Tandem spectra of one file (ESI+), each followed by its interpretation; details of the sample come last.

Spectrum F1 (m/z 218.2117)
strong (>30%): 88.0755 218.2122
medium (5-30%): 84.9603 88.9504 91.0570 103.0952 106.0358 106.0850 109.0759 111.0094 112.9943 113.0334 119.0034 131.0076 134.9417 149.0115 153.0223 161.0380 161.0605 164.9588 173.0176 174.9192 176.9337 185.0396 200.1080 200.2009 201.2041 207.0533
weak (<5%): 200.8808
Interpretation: The ion is C12H28NO2+. Retention 2.9 min.

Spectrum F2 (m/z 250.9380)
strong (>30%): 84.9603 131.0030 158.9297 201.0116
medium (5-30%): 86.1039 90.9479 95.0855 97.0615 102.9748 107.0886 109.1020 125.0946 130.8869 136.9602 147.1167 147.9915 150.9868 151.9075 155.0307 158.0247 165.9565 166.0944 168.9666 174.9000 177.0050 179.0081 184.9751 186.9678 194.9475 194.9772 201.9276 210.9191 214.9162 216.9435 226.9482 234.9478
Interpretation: Reads as inorganic or metal-containing ion. Retention 1.0 min.

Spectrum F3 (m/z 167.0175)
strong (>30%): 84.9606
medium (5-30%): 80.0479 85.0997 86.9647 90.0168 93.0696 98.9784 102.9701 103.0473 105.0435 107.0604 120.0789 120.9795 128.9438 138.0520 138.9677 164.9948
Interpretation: No annotation. Retention 2.0 min.

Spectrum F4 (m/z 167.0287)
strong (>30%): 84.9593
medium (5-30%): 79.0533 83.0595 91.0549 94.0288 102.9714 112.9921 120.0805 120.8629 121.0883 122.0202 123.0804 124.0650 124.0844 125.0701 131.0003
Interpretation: By mass alone: 91.0549 C7H7+. Retention 4.6 min.

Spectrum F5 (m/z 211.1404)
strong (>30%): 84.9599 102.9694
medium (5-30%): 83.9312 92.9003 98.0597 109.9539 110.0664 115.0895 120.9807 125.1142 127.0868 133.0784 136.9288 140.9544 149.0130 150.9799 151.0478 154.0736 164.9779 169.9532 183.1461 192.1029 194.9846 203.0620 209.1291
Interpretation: Precursor loses CO to 183.1461. Retention 2.2 min.

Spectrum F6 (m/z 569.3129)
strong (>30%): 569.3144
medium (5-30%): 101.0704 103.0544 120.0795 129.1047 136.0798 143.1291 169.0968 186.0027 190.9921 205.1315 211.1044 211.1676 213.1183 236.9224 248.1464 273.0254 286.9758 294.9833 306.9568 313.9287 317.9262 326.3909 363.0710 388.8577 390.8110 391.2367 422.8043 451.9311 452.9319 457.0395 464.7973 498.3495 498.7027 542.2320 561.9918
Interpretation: By mass alone: 103.0544 C8H7+, 101.0704 C4H9N2O+. Retention 2.6 min.

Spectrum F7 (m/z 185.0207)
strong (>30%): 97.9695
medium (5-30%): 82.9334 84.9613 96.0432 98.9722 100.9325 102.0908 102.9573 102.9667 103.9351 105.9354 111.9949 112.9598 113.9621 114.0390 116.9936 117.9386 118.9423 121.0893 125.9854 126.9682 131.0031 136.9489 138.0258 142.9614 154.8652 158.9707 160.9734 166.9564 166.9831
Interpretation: Reads as inorganic or metal-containing ion. Retention 1.3 min.

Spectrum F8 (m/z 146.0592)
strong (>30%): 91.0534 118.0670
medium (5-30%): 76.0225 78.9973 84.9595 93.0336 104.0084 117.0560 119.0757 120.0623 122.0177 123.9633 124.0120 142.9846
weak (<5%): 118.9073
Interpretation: Tentative composition C9H8NO+. May be an in-source fragment. Retention 2.8 min.

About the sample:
Mass spectrometer: maXis
Run type: blank
Method: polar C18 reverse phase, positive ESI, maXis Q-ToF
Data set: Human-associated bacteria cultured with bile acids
